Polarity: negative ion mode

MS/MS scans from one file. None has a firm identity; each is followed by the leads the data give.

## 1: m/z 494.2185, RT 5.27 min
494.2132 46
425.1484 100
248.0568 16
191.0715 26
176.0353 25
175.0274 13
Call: C28H32NO7-; most likely C28H33NO7 as [M-H]-. No structure assigned.
Peak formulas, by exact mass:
- m/z 175.0274 C9H5NO3-•
- m/z 176.0353 C9H6NO3-
- m/z 191.0715 C11H11O3-
- m/z 248.0568 C12H10NO5-
- m/z 425.1484 C23H23NO7-•
- m/z 494.2132 C28H32NO7- precursor

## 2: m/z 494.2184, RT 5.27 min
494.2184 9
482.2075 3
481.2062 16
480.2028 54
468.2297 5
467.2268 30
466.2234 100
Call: C28H32NO7-; most likely C28H33NO7 as [M-H]-. No structure assigned. A better scan would help confirm this.
Peak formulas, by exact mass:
- m/z 466.2234 C27H32NO6-
- m/z 480.2028 C27H30NO7-
- m/z 494.2184 C28H32NO7- precursor

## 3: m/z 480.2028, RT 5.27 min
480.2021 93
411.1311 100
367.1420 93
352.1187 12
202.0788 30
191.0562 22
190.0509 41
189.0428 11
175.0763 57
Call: C27H30NO7-; most likely C27H31NO7 as [M-H]-. No structure assigned.
Peak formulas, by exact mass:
- m/z 175.0763 C11H11O2-
- m/z 189.0428 C10H7NO3-•
- m/z 190.0509 C10H8NO3-
- m/z 191.0562 C7H11O6-
- m/z 352.1187 C20H18NO5-
- m/z 367.1420 C21H21NO5-•
- m/z 480.2021 C27H30NO7- precursor

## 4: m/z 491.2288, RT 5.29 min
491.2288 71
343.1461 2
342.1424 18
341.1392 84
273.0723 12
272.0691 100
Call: Tentative composition C26H35O9-.
Peak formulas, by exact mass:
- m/z 272.0691 C15H12O5-•
- m/z 341.1392 C20H21O5-
- m/z 491.2288 C26H35O9- precursor

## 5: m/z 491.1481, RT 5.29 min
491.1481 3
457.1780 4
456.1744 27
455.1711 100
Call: Tentative composition C25H28ClO8-.
Peak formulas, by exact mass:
- m/z 455.1711 C25H27O8-
- m/z 491.1481 C25H28ClO8- precursor

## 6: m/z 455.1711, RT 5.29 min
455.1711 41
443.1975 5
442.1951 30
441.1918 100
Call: Ion formula C25H27O8-; adduct and structure open. A better scan would help confirm this. Some main peaks are unassigned, so the spectrum may be mixed.

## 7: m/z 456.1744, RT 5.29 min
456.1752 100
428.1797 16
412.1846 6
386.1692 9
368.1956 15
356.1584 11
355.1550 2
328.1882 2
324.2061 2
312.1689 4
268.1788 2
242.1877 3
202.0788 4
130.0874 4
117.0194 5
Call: Ion formula C25H27O8-; adduct and structure open. What was isolated is the M+1 isotope of that ion.

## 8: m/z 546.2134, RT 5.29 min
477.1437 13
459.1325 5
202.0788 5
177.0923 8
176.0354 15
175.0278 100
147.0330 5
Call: Tentative formulas, best first: C31H32NO8- (score 0.83, explains 100%). The first would be C31H33NO8 as [M-H]-. Assuming C31H32NO8-: peaks explained: 177.0923 C11H13O2-, 176.0354 C9H6NO3-.

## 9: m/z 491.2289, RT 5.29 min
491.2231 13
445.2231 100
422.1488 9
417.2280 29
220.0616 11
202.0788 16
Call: Tentative composition C26H35O9-.
Peak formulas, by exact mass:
- m/z 417.2280 C24H33O6-
- m/z 445.2231 C25H33O7-
- m/z 491.2231 C26H35O9- precursor

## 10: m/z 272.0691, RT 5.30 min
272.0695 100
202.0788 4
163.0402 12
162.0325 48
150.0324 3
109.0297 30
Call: Tentative formulas, best first: C11H15NO5P- (score 0.78, explains 89%). The first would be C11H16NO5P as [M-H]-. Assuming C11H15NO5P-: fragments: 162.0325 C5H9NO3P-, 150.0324 C4H9NO3P-, 109.0297 C6H5O2-.

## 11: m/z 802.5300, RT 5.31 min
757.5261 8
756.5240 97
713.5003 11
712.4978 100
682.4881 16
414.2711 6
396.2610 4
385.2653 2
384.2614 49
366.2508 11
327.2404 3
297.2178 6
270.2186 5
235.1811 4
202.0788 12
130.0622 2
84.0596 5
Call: Tentative composition C38H72N7O11-.
Peak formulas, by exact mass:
- m/z 235.1811 C14H23N2O-
- m/z 270.2186 C14H28N3O2-
- m/z 297.2178 C16H29N2O3-
- m/z 682.4881 C34H64N7O7-
- m/z 712.4978 C35H66N7O8-
- m/z 756.5240 C37H70N7O9-

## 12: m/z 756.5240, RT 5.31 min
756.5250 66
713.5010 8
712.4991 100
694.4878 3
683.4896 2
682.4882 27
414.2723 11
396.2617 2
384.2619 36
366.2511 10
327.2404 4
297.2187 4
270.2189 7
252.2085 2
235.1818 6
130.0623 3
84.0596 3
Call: Ion formula C37H70N7O9-; adduct and structure open.

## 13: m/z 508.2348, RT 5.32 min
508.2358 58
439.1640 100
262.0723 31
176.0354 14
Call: C29H34NO7-; most likely C29H35NO7 as [M-H]-. No structure assigned.
Peak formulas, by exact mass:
- m/z 176.0354 C9H6NO3-
- m/z 262.0723 C13H12NO5-
- m/z 439.1640 C24H25NO7-•
- m/z 508.2358 C29H34NO7- precursor

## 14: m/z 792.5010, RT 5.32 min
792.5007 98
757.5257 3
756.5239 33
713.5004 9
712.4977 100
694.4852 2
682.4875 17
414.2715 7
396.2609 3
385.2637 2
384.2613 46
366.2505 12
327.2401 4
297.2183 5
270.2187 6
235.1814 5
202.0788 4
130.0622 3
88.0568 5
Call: C37H71ClN7O9-; most likely C37H71N7O9 as [M+Cl]-. No structure assigned. Another ion of the same compound would help confirm this.
Peak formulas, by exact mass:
- m/z 235.1814 C14H23N2O-
- m/z 270.2187 C14H28N3O2-
- m/z 756.5239 C37H70N7O9-
- m/z 792.5007 C37H71ClN7O9- precursor

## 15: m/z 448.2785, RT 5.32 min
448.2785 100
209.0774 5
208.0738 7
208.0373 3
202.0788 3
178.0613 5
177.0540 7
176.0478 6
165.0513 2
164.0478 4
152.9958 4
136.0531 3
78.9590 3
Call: Tentative composition C26H39O6-. What was isolated is the M+1 isotope of that ion.

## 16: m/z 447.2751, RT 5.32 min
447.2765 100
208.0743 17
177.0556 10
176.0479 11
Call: C26H39O6-; most likely C26H40O6 as [M-H]-. No structure assigned. Class: Prenol lipids.
Chance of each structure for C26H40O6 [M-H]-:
- COC(=O)C1=C(C)C(C)(CC=C(C)CCC=C(C)CCC(O)C(C)(C)O)C(=O)C(C)=C1O (47%)
- COC(=O)C1=C(C)C(C)(CC=C(C)CCC2C(C)(O)CCC(O)C2(C)C)C(=O)C(C)=C1O (9%)
- something else (44%)
Peak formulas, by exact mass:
- m/z 176.0479 C10H8O3-•
- m/z 177.0556 C10H9O3-
- m/z 208.0743 C11H12O4-•
- m/z 447.2765 C26H39O6- precursor

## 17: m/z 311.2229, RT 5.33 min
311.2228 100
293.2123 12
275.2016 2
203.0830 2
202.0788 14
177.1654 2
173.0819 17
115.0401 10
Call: Tentatively the lipid FA 18:2;O2 (C18H32O4, [M-H]-).
Peak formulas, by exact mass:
- m/z 115.0401 C5H7O3-
- m/z 173.0819 C8H13O4-
- m/z 177.1654 C13H21-
- m/z 275.2016 C18H27O2-
- m/z 293.2123 C18H29O3-
- m/z 311.2228 C18H31O4- precursor

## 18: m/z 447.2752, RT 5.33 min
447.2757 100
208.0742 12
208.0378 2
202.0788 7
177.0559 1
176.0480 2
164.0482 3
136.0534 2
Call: Tentatively COC(=O)C1=C(C)C(C)(CC=C(C)CCC=C(C)CCC(O)C(C)(C)O)C(=O)C(C)=C1O (C26H40O6, [M-H]-).
Chance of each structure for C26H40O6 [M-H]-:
- COC(=O)C1=C(C)C(C)(CC=C(C)CCC=C(C)CCC(O)C(C)(C)O)C(=O)C(C)=C1O (51%)
- COC(=O)C1=C(C)C(C)(CC=C(C)CCC2C(C)(O)CCC(O)C2(C)C)C(=O)C(C)=C1O (7%)
- something else (42%)
Peak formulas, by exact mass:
- m/z 136.0534 C8H8O2-•
- m/z 164.0482 C9H8O3-•
- m/z 176.0480 C10H8O3-•
- m/z 177.0559 C10H9O3-
- m/z 208.0378 C10H8O5-•
- m/z 208.0742 C11H12O4-•
- m/z 447.2757 C26H39O6- precursor

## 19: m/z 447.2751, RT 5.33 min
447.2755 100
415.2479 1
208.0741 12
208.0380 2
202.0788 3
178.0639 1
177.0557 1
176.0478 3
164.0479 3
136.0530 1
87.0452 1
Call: Tentatively COC(=O)C1=C(C)C(C)(CC=C(C)CCC=C(C)CCC(O)C(C)(C)O)C(=O)C(C)=C1O (C26H40O6, [M-H]-).
Chance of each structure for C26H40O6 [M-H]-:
- COC(=O)C1=C(C)C(C)(CC=C(C)CCC=C(C)CCC(O)C(C)(C)O)C(=O)C(C)=C1O (52%)
- COC(=O)C1=C(C)C(C)(CC=C(C)CCC2C(C)(O)CCC(O)C2(C)C)C(=O)C(C)=C1O (7%)
- something else (41%)
Peak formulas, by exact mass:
- m/z 87.0452 C4H7O2-
- m/z 136.0530 C8H8O2-•
- m/z 164.0479 C9H8O3-•
- m/z 176.0478 C10H8O3-•
- m/z 177.0557 C10H9O3-
- m/z 178.0639 C10H10O3-•
- m/z 208.0380 C10H8O5-•
- m/z 208.0741 C11H12O4-•
- m/z 415.2479 C25H35O5-
- m/z 447.2755 C26H39O6- precursor
